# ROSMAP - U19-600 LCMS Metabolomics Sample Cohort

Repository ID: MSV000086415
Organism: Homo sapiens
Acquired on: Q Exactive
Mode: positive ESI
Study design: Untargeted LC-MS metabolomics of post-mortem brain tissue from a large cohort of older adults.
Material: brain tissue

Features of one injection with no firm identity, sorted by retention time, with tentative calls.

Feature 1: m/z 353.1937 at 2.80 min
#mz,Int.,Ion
95.0496,2.7,C6H7O+
95.0860,3.4,C7H11+
107.0859,2.5,C8H11+
109.0652,3.4,C7H9O+
119.0861,3.5,C9H11+
125.0963,5.4,C8H13O+
133.1014,5.8,C10H13+
137.0460,4.6,
137.0962,2.5,C9H13O+
161.0960,5.3,C11H13O+
179.1065,3.8,C11H15O2+
197.1174,11.0,C11H17O3+
215.1277,3.4,C11H19O4+
243.1229,5.2,C12H19O5+
293.1721,3.8,
317.1590,11.9,
318.1626,4.6,
353.1934,100.0,C17H30NaO6+ precursor
-> Tentative composition C17H30NaO6+. This scan alone may not settle the call.

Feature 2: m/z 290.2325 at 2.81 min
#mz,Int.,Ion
99.0445,12.4,C5H7O2+
99.0809,17.3,C6H11O+
107.0859,15.5,C8H11+
109.1015,67.2,C8H13+
122.0272,52.3,
123.0806,11.3,C8H11O+
127.1119,62.5,C8H15O+
135.0805,15.0,C9H11O+
151.1118,22.2,C10H15O+
153.0910,14.0,C9H13O2+
171.1016,20.2,
191.1430,13.7,C13H19O+
203.0737,27.3,
209.1536,47.9,C13H21O2+
227.1641,100.0,C13H23O3+
228.1676,16.0,
274.1107,13.2,
290.2326,11.1,C15H32NO4+ precursor
-> Ion C15H32NO4+, likely [M+NH4]+ of C15H28O4; structure open.

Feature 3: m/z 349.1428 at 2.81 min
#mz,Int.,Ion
71.0862,26.7,C5H11+
76.0222,69.7,C2H6NS+
99.0444,25.0,C5H7O2+
99.0809,39.2,C6H11O+
107.0859,43.6,C8H11+
116.0166,19.6,C4H6NOS+
130.0499,19.4,C5H8NO3+
135.0805,41.6,C9H11O+
153.0910,39.5,C9H13O2+
162.0219,74.2,C5H8NO3S+
179.0483,53.5,C5H11N2O3S+
189.0329,20.7,C6H9N2O3S+
203.0736,40.4,C9H15O3S+
210.0950,19.3,C11H16NOS+
228.1050,25.4,C11H18NO2S+
267.1954,34.3,
313.1212,50.6,
331.1320,100.0,
-> Ion C14H25N2O6S+, likely [M+H]+ of C14H24N2O6S; structure open. Class: Carboxylic acids and derivatives.
Chance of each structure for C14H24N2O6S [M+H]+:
- 10% CCCCCC(=O)C(CC(=O)O)SCC(N)C(=O)NCC(=O)O (in silico)
- 90% something else

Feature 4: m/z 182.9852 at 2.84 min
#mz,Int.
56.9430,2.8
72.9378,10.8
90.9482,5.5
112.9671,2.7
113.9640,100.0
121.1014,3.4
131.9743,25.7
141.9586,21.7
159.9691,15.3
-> Reads as inorganic or metal-containing ion.

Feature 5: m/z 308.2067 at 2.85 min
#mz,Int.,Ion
59.0500,20.0,C3H7O+
81.0705,20.5,C6H9+
85.0653,20.3,C5H9O+
95.0496,20.5,C6H7O+
97.0653,18.0,C6H9O+
99.0445,31.7,C5H7O2+
107.0859,19.9,C8H11+
109.0652,20.6,C7H9O+
123.0807,24.7,C8H11O+
125.0962,28.6,C8H13O+
127.0756,17.5,C7H11O2+
135.0802,17.5,C9H11O+
153.0407,100.0,C4H9O6+
153.0911,19.3,C9H13O2+
163.1119,27.4,C11H15O+
273.1850,18.0,
291.1579,18.8,
291.1954,17.4,
-> Tentative composition C14H30NO6+. This scan alone may not settle the call.

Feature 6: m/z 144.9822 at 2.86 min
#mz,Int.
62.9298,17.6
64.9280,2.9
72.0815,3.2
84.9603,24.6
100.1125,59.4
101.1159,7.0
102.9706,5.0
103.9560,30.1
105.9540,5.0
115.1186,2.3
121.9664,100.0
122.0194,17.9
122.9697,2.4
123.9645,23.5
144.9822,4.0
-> Reads as inorganic or metal-containing ion.

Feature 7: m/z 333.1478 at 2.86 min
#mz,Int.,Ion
86.0065,15.5,C3H4NS+
93.0704,10.9,C7H9+
97.0111,17.0,C5H5S+
109.1015,16.5,C8H13+
119.0857,10.8,C9H11+
137.0458,11.1,C4H9O5+
137.0962,32.4,C9H13O+
154.1227,12.8,C9H16NO+
169.0682,19.9,C9H13OS+
172.1333,16.9,C9H18NO2+
184.1333,13.3,C10H18NO2+
195.0840,13.1,C11H15OS+
212.1104,54.3,C11H18NOS+
230.1212,33.5,C11H20NO2S+
230.1385,32.7,C11H20NO4+
240.1052,13.8,C12H18NO2S+
298.1110,22.9,C14H20NO4S+
333.1478,100.0,C14H25N2O5S+ precursor
-> Ion C14H25N2O5S+, likely [M+H]+ of C14H24N2O5S; structure open. Class: Carboxylic acids and derivatives.
Chance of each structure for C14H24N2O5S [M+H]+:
- 17% O=C(O)CCCCCCCC1NC(C(=O)NCC(=O)O)CS1 (in silico)
- 83% something else

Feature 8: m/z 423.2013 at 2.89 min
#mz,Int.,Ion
107.0494,4.5,C7H7O+
131.0493,6.9,C9H7O+
133.0648,3.0,
137.0598,2.3,
145.0647,2.4,
151.0754,4.0,C9H11O2+
161.0598,5.1,C10H9O2+
163.0753,15.3,C10H11O2+
167.0703,100.0,C9H11O3+
168.0737,10.1,
177.0909,2.9,
179.0702,2.2,
181.0860,5.2,C10H13O3+
187.0755,3.6,
193.0860,20.6,C11H13O3+
194.0893,2.7,
233.1172,3.5,
423.1989,3.3,C22H31O8+ precursor
-> [M+H]+ of C22H30O8; best candidate, uncertain: 5,5'-Dimethoxysecoisolariciresinol, COc1cc(CC(CO)C(CO)Cc2cc(OC)c(O)c(OC)c2)cc(OC)c1O.
Chance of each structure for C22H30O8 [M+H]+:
- 56% 5,5'-Dimethoxysecoisolariciresinol, COc1cc(CC(CO)C(CO)Cc2cc(OC)c(O)c(OC)c2)cc(OC)c1O
- 4% COc1cc(CC(O)C(O)CC(O)CCc2cc(OC)c(O)c(OC)c2)ccc1O
- 40% something else

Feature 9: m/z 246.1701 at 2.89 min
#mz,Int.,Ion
81.0705,8.1,C6H9+
101.0603,8.0,C5H9O2+
107.0859,6.4,C8H11+
109.0652,30.3,C7H9O+
109.1016,28.6,C8H13+
121.1013,5.9,C9H13+
123.0807,9.5,C8H11O+
124.0872,100.0,
167.1069,12.6,C10H15O2+
169.0860,30.5,C9H13O3+
170.0894,6.1,
184.1334,33.6,C10H18NO2+
193.1224,6.6,C12H17O2+
195.1013,5.8,
211.1331,11.2,C12H19O3+
213.1123,9.1,
224.9266,14.6,
229.1431,7.9,
-> The ion is C12H24NO4+.

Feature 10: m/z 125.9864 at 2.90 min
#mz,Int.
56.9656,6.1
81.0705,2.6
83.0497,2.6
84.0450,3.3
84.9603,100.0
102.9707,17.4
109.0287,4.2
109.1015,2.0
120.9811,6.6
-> Probably not a sample metabolite as such: calcium adduct ion, CaC3H4NO2+.

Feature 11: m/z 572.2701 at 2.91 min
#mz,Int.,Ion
107.0496,3.4,
137.0598,3.9,
151.0754,4.6,C9H11O2+
161.0598,7.2,C10H9O2+
163.0754,18.2,C10H11O2+
167.0703,100.0,C9H11O3+
168.0737,11.1,
177.0910,3.5,
179.0704,4.5,C10H11O3+
181.0860,11.0,C10H13O3+
193.0860,24.5,C11H13O3+
194.0895,3.5,
219.1018,3.9,
233.1169,4.3,
237.1124,3.6,
355.1540,10.0,
387.1810,5.6,
405.1906,11.8,
-> [M+NH4]+ of C27H38O12; a weak lead is Ssioriside, COc1cc(CC(CO)C(COC2OCC(O)C(O)C2O)Cc2cc(OC)c(O)c(OC)c2)cc(OC)c1O or something close to it.
Chance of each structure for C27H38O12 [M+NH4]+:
- 69% Ssioriside, COc1cc(CC(CO)C(COC2OCC(O)C(O)C2O)Cc2cc(OC)c(O)c(OC)c2)cc(OC)c1O
- 31% something else

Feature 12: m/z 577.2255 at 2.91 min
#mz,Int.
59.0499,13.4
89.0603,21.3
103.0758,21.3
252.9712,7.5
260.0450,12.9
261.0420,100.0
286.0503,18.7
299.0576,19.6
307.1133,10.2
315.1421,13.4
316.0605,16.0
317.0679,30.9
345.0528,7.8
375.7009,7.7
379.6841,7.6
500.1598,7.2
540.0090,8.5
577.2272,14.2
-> The ion is C27H38NaO12+. Another ion of the same compound would help confirm this.

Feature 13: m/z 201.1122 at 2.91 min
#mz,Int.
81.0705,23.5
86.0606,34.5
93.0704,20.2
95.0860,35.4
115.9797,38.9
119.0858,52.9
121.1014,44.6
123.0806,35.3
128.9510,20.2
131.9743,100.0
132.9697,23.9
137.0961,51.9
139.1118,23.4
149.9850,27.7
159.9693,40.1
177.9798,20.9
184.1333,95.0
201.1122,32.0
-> Ion C10H17O4+, likely [M+H]+ of C10H16O4; structure open. Much of the strong signal is not assigned to this ion.

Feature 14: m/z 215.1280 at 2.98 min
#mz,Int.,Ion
67.0550,14.4,C5H7+
81.0705,14.2,C6H9+
91.0548,22.8,C7H7+
93.0704,10.0,C7H9+
95.0860,9.4,C7H11+
105.0703,12.1,C8H9+
107.0860,17.5,C8H11+
109.1015,30.9,C8H13+
133.1013,100.0,C10H13+
134.1046,13.5,
151.1118,67.8,C10H15O+
154.1227,11.6,
161.0961,19.6,C11H13O+
170.1177,9.8,
172.1334,8.7,
179.1067,21.2,C11H15O2+
197.1175,12.2,C11H17O3+
215.1277,36.0,C11H19O4+ precursor
-> A weak lead: FA 11:2;O2, C11H18O4, [M+H]+.

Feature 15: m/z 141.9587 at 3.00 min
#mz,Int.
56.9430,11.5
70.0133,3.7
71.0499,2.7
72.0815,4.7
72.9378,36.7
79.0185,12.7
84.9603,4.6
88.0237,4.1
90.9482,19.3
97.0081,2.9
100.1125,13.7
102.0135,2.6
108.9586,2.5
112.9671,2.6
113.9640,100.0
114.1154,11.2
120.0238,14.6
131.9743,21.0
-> Reads as inorganic or metal-containing ion.

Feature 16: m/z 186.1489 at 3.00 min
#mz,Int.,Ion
55.9352,15.4,
67.0550,47.1,C5H7+
71.0498,20.2,C4H7O+
81.0705,100.0,C6H9+
85.0654,34.3,C5H9O+
91.0548,10.9,C7H7+
105.9352,15.7,
107.0859,8.7,C8H11+
109.1015,14.7,C8H13+
119.9754,9.2,
123.1171,33.0,C9H15+
123.9456,10.9,
128.9509,16.3,
133.1013,34.4,C10H13+
151.1118,20.0,C10H15O+
163.9404,27.6,
169.1223,16.0,C10H17O2+
181.9508,8.9,
-> Ion C10H20NO2+, likely [M+NH4]+ of C10H16O2; structure open.

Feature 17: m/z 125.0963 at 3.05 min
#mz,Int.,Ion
55.0187,15.1,C3H3O+
55.0550,100.0,C4H7+
56.0584,5.9,
56.9656,5.2,
67.0549,17.5,C5H7+
69.0342,6.6,C4H5O+
69.0706,26.6,C5H9+
79.0548,26.2,C6H7+
81.0705,45.9,C6H9+
83.0497,10.4,C5H7O+
83.0861,13.6,C6H11+
84.0450,8.5,
84.9603,84.5,
97.1016,44.1,C7H13+
102.9706,15.2,
107.0859,21.1,C8H11+
120.9810,5.9,
125.0962,92.9,C8H13O+ precursor
-> Ion C8H13O+, likely [M+H]+ of C8H12O; structure open.

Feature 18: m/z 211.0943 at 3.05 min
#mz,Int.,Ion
93.0705,21.3,C7H9+
95.0861,19.3,C7H11+
99.0445,35.1,C5H7O2+
105.0338,45.5,C7H5O+
105.0702,15.5,C8H9+
107.0860,20.8,C8H11+
109.0652,24.3,C7H9O+
111.0807,15.6,C7H11O+
133.1011,19.3,
135.0806,25.3,C9H11O+
149.0597,84.4,
151.1117,19.8,
153.0910,84.0,C9H13O2+
166.1230,20.0,
175.1118,15.6,
193.1223,22.3,
194.1153,27.2,
211.0941,100.0,C9H16NaO4+ precursor
-> Tentative composition C9H16NaO4+. This scan alone may not settle the call.
Chance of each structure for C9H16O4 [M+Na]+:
- 7% Azelaic acid, O=C(O)CCCCCCCC(=O)O
- 4% 1,5-dimethyl-8-oxabicyclo[3.2.1]octane-3,6,7-triol, CC12CC(O)CC(C)(O1)C(O)C2O
- 89% something else

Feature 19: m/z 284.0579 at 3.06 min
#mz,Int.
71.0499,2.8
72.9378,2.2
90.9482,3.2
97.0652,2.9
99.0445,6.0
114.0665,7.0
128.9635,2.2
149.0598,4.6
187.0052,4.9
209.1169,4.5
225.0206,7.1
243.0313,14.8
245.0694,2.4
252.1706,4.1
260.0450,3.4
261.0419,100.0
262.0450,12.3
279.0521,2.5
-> Low-mass fragments fit 99.0445 C5H7O2+. No confident formula. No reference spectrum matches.

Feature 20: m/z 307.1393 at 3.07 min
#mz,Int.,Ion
59.0499,8.3,C3H7O+
71.0862,35.5,C5H11+
81.0705,5.3,C6H9+
85.0654,5.3,C5H9O+
95.0860,5.1,C7H11+
99.0444,8.5,C5H7O2+
99.0809,19.0,C6H11O+
107.0858,5.7,C8H11+
109.0651,6.9,C7H9O+
123.0806,7.4,C8H11O+
137.0459,83.5,C4H9O5+
138.0493,6.0,
149.0962,5.0,C10H13O+
153.0409,8.6,
183.1381,5.5,C11H19O2+
245.0695,7.5,
289.1291,5.8,C13H21O7+
307.1400,100.0,C13H23O8+ precursor
-> Tentative composition C13H23O8+. This spectrum alone may not be enough to confirm it.

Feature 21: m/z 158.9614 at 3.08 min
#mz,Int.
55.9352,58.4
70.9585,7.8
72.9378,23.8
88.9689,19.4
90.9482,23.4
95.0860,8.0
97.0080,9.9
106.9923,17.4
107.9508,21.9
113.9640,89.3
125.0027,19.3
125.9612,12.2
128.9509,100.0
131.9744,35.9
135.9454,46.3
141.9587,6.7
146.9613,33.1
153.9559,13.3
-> Reads as inorganic or metal-containing ion.

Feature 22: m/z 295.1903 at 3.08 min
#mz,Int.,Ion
71.0499,30.9,C4H7O+
93.0704,47.2,C7H9+
95.0860,71.6,C7H11+
99.0445,86.9,C5H7O2+
107.0859,53.3,C8H11+
109.0652,43.5,C7H9O+
123.0806,36.0,C8H11O+
125.0962,47.5,C8H13O+
133.1012,53.7,C10H13+
135.0806,49.8,C9H11O+
137.0961,33.7,C9H13O+
153.0910,30.9,C9H13O2+
159.1169,58.9,C12H15+
173.1325,48.4,C13H17+
201.1638,38.3,C15H21+
231.0904,100.0,
249.1012,43.7,
295.1873,30.7,
-> Ion C17H27O4+, likely [M+H]+ of C17H26O4; structure open.

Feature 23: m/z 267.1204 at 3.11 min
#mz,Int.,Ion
69.0342,10.1,C4H5O+
71.0499,9.3,C4H7O+
93.0704,8.4,C7H9+
99.0445,64.0,C5H7O2+
107.0859,10.2,C8H11+
109.0651,12.8,C7H9O+
119.0857,8.6,C9H11+
123.0807,8.4,C8H11O+
127.0756,12.0,C7H11O2+
149.0962,9.5,C10H13O+
153.0909,8.6,C9H13O2+
173.0961,12.3,C12H13O+
189.1276,13.1,
191.1065,10.0,C12H15O2+
209.1172,9.5,C12H17O3+
231.1383,13.0,
249.1484,11.8,
267.1202,100.0,C12H20NaO5+ precursor
-> Tentative composition C12H20NaO5+.

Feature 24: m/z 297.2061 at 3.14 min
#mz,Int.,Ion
71.0498,46.1,C4H7O+
81.0706,43.2,C6H9+
93.0704,40.5,C7H9+
95.0860,54.6,C7H11+
99.0445,83.3,C5H7O2+
99.0809,40.6,C6H11O+
105.0703,49.7,C8H9+
107.0859,46.8,C8H11+
121.1015,39.0,C9H13+
125.0600,44.4,C7H9O2+
133.1013,90.7,C10H13+
147.1167,38.7,C11H15+
161.1327,63.4,C12H17+
175.1118,100.0,
193.1223,87.2,C12H17O2+
201.1275,37.3,C14H17O+
243.1746,40.5,C17H23O+
261.1848,91.4,C17H25O2+
-> Ion C17H29O4+, likely [M+H]+ of C17H28O4; structure open.
Chance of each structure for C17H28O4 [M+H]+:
- 11% Albocycline K3, CC1=CC=CC(C)(O)CCC(=O)OC(C)C(C)CCC1O
- 7% 2,3-dihydrocineromycin B, CC1=CCCC(C)C(C)OC(=O)CCC(C)(O)C=CC1O
- 82% something else

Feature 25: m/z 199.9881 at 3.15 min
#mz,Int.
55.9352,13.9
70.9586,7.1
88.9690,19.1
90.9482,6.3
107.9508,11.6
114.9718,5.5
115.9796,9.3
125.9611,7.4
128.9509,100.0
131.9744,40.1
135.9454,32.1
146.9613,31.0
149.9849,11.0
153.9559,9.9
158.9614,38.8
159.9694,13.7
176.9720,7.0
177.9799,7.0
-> Reads as inorganic or metal-containing ion.
